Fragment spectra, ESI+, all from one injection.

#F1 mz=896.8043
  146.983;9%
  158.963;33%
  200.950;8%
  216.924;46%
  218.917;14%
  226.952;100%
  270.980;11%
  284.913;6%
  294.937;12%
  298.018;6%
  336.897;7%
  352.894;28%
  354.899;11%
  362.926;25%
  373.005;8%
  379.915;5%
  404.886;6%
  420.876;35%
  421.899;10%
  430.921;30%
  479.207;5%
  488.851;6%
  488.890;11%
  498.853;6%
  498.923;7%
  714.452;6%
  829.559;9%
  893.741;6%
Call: Likely salt cluster ion: C12H12O24ClNa14+. Retention 10.6 min.

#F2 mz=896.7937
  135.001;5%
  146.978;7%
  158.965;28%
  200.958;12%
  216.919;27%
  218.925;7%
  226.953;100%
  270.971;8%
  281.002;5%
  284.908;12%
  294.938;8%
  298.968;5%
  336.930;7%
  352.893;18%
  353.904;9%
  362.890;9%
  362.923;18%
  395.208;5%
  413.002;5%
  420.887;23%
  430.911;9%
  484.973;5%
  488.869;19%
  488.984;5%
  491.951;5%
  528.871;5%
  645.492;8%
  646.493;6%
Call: Likely salt cluster ion: C11H13N2O26Na10K2+. Retention 10.6 min.

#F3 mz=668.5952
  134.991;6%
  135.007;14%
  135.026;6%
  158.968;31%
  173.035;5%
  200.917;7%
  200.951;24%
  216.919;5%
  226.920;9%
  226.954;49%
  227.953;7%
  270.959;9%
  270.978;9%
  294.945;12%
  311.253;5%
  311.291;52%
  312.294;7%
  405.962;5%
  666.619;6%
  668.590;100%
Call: Reads as inorganic or metal-containing ion. Retention 10.7 min.

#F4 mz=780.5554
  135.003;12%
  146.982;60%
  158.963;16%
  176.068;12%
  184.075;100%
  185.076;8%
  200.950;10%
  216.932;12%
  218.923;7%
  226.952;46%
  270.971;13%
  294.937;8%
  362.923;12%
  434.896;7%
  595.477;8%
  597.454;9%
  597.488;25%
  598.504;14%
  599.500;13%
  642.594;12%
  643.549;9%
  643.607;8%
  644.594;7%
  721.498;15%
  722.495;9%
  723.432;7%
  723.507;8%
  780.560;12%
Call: Ion formula probably C44H79NO8P+. A better scan would help confirm this. Retention 10.7 min.

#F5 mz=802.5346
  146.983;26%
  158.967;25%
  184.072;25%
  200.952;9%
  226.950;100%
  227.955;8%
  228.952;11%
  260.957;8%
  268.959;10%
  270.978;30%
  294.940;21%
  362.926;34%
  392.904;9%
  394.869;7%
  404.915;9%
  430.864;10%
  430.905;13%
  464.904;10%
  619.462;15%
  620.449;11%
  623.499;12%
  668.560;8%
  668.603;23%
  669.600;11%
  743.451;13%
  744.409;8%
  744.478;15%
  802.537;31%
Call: Ion formula probably C46H77NO8P+. A better scan would help confirm this. Much of the strong signal is not assigned to this ion. Retention 10.8 min.

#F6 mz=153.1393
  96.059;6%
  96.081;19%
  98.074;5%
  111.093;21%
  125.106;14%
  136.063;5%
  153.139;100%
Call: Neutral losses: C3H6 to 111.093. Fragments with one fitting formula: 96.081 C6H10N+. Retention 10.8 min.

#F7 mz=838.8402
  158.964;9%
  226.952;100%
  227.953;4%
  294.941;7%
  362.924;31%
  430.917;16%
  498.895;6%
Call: Likely salt cluster ion: C12H8O20F6Na11+. Retention 11.0 min.

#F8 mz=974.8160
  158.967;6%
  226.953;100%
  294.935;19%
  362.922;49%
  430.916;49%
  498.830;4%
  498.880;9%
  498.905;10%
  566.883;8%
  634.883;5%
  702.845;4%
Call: Likely salt cluster ion: C14H14O28Na15+. Retention 11.0 min.

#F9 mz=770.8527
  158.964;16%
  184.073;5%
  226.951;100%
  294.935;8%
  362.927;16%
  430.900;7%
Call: Likely salt cluster ion: C11H7O18F6Na10+. Retention 11.0 min.

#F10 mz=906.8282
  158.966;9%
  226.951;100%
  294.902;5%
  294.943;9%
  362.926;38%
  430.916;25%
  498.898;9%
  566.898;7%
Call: Likely salt cluster ion: C13H13O26Na14+. A better scan would help confirm this. Retention 11.0 min.

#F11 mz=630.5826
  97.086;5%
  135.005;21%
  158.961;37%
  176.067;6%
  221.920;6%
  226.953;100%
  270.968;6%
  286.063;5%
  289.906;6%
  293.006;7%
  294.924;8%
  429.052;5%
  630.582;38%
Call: Ion formula probably C41H76NO3+. A better scan would help confirm this. Much of the strong signal is not assigned to this ion. Retention 11.1 min.

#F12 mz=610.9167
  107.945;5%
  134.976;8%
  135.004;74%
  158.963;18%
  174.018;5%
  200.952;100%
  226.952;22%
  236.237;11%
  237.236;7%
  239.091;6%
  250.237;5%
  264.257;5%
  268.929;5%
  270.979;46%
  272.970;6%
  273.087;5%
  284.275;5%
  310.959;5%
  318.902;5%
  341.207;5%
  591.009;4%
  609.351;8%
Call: Reads as inorganic or metal-containing ion. Retention 11.1 min.

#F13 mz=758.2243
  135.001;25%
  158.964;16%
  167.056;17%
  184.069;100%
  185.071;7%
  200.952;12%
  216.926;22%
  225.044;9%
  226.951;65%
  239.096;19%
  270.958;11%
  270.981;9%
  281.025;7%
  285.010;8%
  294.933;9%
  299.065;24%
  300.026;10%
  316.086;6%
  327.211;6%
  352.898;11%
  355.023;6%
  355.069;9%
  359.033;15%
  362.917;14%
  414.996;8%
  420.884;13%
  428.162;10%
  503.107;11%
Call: Reads as siloxane background ion. A better scan would help confirm this. Retention 11.2 min.

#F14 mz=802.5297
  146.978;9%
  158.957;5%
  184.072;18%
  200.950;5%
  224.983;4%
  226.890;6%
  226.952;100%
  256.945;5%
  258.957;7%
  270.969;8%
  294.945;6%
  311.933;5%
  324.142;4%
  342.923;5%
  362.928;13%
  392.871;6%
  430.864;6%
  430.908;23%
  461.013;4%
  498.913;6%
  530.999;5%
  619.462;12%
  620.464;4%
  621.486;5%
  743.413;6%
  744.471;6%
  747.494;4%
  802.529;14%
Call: Ion formula probably C44H78NNaO8P+. A better scan would help confirm this. Much of the strong signal is not assigned to this ion. Retention 11.2 min.

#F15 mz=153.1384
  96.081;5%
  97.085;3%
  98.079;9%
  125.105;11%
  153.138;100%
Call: Composition C9H17N2+; not identified further. Retention 11.3 min.

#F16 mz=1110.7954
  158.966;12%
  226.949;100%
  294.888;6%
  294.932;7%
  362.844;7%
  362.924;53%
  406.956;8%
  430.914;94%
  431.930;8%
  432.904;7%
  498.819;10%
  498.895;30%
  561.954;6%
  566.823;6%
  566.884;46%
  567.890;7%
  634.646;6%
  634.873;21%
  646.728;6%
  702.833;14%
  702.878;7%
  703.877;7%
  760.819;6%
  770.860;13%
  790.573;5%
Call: Likely salt cluster ion: C16H12O28F6Na15+. Retention 11.3 min.

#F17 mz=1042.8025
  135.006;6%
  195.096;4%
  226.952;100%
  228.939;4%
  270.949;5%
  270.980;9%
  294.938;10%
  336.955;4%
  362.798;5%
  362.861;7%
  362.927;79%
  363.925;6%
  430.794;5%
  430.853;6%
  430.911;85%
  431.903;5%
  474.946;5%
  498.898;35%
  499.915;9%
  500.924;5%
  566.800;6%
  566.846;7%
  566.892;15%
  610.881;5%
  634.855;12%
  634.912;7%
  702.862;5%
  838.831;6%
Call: Likely salt cluster ion: C15H11O26F6Na14+. Retention 11.3 min.

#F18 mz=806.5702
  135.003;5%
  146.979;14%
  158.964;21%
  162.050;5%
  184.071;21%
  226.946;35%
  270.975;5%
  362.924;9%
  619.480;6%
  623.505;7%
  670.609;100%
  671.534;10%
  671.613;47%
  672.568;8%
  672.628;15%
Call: Ion formula probably C46H81NO8P+. A better scan would help confirm this. Retention 11.5 min.

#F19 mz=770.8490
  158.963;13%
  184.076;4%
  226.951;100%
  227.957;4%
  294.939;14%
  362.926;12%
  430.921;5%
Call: Likely salt cluster ion: C11H7O18F6Na10+. Retention 11.6 min.

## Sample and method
Source given for the study: animalia
MS platform: maXis
Preparation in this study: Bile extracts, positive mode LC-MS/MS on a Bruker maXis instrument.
Method: positive mode LC-MS/MS, maXis
Material: bile
Data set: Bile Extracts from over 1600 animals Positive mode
